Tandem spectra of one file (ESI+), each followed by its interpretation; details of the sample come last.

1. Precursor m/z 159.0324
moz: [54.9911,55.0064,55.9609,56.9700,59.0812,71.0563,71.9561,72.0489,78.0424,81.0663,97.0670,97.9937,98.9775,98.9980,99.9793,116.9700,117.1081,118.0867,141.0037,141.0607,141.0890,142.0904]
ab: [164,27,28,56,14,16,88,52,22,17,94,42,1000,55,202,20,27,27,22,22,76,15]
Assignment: Likely inorganic or metal-containing ion. Confidence 0.80. Retention time: 0.1 min.

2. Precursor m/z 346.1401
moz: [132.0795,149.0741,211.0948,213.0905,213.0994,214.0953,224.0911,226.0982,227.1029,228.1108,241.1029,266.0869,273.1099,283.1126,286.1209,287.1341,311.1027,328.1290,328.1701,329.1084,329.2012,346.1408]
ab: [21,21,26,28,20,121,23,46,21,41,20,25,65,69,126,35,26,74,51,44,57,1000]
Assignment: Losses from the precursor: C2H4O2 to 286.1209. Formula candidates: C17H20N3O5+ (56% of fragment height). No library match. Retention time: 0.4 min.

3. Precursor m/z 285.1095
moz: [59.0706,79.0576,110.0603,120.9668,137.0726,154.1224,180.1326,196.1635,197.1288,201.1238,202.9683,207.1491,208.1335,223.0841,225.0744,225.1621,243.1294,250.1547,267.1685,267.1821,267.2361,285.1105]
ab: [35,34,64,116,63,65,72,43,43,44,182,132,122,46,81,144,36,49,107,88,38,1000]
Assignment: No formula scored well. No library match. Retention time: 0.5 min.

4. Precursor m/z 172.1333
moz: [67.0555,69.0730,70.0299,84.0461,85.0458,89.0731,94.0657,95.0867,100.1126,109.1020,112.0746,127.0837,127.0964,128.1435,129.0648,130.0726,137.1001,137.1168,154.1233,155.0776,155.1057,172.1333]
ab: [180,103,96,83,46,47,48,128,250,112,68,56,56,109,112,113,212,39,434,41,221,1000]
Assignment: Ion C9H18NO2+, likely [M+H]+ of C9H17NO2; structure open. Retention time: 0.5 min.

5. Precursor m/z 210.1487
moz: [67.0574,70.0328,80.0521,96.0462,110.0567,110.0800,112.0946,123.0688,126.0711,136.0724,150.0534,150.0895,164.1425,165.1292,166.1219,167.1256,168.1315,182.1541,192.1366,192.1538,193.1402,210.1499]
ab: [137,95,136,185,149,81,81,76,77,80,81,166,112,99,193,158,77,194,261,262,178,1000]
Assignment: The ion is C12H20NO2+. Retention time: 0.5 min.

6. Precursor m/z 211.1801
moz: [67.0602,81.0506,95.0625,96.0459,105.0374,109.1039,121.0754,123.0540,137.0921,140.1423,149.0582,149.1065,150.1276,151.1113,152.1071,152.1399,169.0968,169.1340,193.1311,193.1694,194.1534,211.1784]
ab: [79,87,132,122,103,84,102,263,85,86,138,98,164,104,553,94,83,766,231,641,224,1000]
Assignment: Losses from the precursor: NH3 to 194.1534, H2O to 193.1694, C3H6 to 169.1340, C3H9N to 152.1071. Formula candidates: C12H23N2O+ (43% of fragment height). If right, neutral C12H22N2O, [M+H]+. If C12H23N2O+: main product ions: 194.1534 C12H20NO+, 193.1694 C12H21N2+, 169.1340 C9H17N2O+, 152.1071 C9H14NO+, 151.1113 C10H15O+, 150.1276 C10H16N+. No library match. Retention time: 0.5 min.

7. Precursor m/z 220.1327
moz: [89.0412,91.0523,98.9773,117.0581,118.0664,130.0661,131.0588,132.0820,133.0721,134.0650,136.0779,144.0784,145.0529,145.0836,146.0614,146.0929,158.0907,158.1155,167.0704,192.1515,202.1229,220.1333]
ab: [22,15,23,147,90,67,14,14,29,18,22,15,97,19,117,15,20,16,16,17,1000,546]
ann: [null,null,null,"C8H7N+•","C8H8N+","C9H8N+ (C4H10O2 lost)",null,null,null,null,null,null,null,null,"C9H8NO+ (C4H10O lost)",null,null,null,null,null,"C13H16NO+ (H2O lost)","C13H18NO2+ precursor"]
Assignment: Ion C13H18NO2+, likely [M+H]+ of C13H17NO2; structure open. Confidence 0.80. Retention time: 0.5 min.

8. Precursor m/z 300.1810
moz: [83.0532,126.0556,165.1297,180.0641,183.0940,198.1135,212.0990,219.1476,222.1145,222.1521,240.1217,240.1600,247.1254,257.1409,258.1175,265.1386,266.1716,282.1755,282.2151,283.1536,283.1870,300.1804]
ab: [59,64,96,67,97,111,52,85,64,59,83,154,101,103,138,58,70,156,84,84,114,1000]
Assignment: Losses from the precursor: C2H4O2 to 240.1600. Low-mass fragments fit 126.0556 C6H8NO2+. No formula scored well. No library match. Retention time: 0.5 min.

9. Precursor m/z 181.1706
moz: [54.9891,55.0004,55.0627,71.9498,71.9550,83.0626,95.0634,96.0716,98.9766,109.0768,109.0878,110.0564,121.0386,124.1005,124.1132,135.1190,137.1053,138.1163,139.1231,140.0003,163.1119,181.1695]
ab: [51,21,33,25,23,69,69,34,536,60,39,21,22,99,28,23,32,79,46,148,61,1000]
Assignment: Ion formula probably C11H21N2+. The call may need more than this one scan. Retention time: 0.5 min.

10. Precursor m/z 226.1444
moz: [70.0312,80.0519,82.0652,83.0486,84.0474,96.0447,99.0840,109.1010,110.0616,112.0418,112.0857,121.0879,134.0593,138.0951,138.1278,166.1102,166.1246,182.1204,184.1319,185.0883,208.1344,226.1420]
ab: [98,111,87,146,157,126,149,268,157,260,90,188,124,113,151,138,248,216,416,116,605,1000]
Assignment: Losses from the precursor: H2O to 208.1344, C2H4O2 to 166.1246. Low-mass fragments fit 138.1278 C9H16N+, 109.1010 C8H13+, 82.0652 C5H8N+. No formula scored well. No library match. Retention time: 0.5 min.

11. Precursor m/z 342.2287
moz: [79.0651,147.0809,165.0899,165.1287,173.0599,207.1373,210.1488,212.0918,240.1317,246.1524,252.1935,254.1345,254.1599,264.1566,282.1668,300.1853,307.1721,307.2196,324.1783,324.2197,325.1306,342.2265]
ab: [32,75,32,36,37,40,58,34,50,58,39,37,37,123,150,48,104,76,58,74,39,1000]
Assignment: Losses from the precursor: H2O to 324.2197. Low-mass fragments fit 165.1287 C11H17O+. No formula scored well. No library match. Retention time: 0.6 min.

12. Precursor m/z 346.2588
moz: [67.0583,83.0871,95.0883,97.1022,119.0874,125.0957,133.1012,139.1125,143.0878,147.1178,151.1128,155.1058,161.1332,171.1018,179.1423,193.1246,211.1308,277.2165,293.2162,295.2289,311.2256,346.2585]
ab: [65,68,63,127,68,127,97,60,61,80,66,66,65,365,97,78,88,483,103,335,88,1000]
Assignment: Ion formula probably C18H36NO5+. The call may need more than this one scan. Retention time: 0.6 min.

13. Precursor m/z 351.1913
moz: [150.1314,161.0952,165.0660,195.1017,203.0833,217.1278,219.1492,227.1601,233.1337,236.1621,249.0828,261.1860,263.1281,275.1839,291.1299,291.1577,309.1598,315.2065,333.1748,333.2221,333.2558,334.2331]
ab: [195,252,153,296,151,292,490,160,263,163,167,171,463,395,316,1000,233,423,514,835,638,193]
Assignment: Losses from the precursor: C5H8O4 to 219.1492. No formula scored well. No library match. Retention time: 0.6 min.

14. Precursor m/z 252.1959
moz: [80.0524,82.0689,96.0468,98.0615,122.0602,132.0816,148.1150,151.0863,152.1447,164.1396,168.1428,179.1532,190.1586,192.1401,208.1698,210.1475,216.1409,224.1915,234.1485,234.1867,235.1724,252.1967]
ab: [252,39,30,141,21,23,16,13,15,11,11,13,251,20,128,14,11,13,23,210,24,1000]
ann: [null,null,null,null,"C7H8NO+","C9H10N+",null,null,"C10H18N+",null,null,null,"C13H20N+ (C2H6O2 lost)",null,"C13H22NO+ (C2H4O lost)",null,null,null,null,"C15H24NO+ (H2O lost)",null,"C15H26NO2+ precursor"]
Assignment: The ion is C15H26NO2+. Confidence 0.99. Retention time: 0.6 min.

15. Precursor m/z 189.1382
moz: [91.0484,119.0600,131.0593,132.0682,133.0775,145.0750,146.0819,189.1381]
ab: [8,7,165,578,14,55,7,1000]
ann: [null,null,null,"C8H8N2+•",null,null,null,"C12H17N2+ precursor"]
Assignment: Ion formula probably C12H17N2+. The call may need more than this one scan. Confidence 0.58. Retention time: 0.6 min.
Candidates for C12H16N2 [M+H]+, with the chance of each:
  2-pentyl-1H-benzimidazole, CCCCCc1nc2ccccc2[nH]1, p=16%
  2-(3-methylbutyl)-1H-benzimidazole, CC(C)CCc1nc2ccccc2[nH]1, p=3%
  other, p=81%

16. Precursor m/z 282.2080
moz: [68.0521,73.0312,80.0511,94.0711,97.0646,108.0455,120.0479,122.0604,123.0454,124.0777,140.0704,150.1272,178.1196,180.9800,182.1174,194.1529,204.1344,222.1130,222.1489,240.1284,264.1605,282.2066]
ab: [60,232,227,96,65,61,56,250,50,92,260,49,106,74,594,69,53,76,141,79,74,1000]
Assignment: Low-mass fragments fit 108.0455 C6H6NO+. No formula scored well. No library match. Retention time: 0.6 min.

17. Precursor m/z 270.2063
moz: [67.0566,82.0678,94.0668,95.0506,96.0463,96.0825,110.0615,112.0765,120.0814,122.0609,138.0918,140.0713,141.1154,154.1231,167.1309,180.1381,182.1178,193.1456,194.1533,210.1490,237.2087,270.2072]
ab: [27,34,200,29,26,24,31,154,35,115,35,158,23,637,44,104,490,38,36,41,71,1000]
ann: [null,null,null,null,null,null,null,"C6H10NO+","C8H10N+","C7H8NO+","C8H12NO+","C7H10NO2+",null,"C9H16NO+",null,"C11H18NO+ (C4H10O2 lost)","C10H16NO2+ (C5H12O lost)",null,null,"C12H20NO2+ (C3H8O lost)",null,"C15H28NO3+ precursor"]
Assignment: Ion formula probably C15H28NO3+. Confidence 0.69. Retention time: 0.7 min.

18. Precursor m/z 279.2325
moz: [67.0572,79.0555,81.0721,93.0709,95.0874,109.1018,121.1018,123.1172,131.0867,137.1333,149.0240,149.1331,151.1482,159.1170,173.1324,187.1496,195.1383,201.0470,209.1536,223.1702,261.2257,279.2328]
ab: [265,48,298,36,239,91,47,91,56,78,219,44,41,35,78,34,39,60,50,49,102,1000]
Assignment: Ion formula probably C18H31O2+. A better scan would help confirm this. Retention time: 0.7 min.

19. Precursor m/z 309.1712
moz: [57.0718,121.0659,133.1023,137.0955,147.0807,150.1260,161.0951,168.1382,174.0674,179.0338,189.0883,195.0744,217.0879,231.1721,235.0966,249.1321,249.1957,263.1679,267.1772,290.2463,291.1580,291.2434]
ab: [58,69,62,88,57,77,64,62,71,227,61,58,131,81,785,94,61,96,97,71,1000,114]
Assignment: Low-mass fragments fit 133.1023 C10H13+, 121.0659 C8H9O+. No formula scored well. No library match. Retention time: 0.7 min.

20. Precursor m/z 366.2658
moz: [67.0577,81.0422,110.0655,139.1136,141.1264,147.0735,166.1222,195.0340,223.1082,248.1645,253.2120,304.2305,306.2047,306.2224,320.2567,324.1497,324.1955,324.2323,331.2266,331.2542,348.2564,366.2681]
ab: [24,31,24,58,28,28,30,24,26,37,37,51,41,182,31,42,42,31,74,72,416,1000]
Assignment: Losses from the precursor: H2O to 348.2564. Formula candidates: C18H40NO4S+ (38% of fragment height). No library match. Retention time: 0.8 min.

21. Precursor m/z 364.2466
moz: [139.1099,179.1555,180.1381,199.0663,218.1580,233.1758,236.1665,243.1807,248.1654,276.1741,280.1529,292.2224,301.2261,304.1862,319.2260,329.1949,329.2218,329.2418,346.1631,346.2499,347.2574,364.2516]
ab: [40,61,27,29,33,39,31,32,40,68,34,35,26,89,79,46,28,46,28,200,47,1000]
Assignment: Losses from the precursor: CH3NO to 319.2260. No formula scored well. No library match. Retention time: 0.8 min.

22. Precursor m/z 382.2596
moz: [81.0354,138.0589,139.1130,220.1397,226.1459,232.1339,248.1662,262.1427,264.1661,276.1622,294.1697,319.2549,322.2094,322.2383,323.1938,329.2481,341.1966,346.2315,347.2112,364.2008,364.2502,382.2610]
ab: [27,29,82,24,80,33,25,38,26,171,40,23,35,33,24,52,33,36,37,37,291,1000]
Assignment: Losses from the precursor: H2O to 364.2502. Low-mass fragments fit 139.1130 C9H15O+. No formula scored well. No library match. Retention time: 0.8 min.

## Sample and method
Source given for the study: Homo sapiens/Rattus norvegicus
Study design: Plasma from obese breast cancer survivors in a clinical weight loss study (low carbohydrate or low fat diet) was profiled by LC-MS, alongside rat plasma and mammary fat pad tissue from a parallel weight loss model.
Sample: method: QTOF positive mode
Project: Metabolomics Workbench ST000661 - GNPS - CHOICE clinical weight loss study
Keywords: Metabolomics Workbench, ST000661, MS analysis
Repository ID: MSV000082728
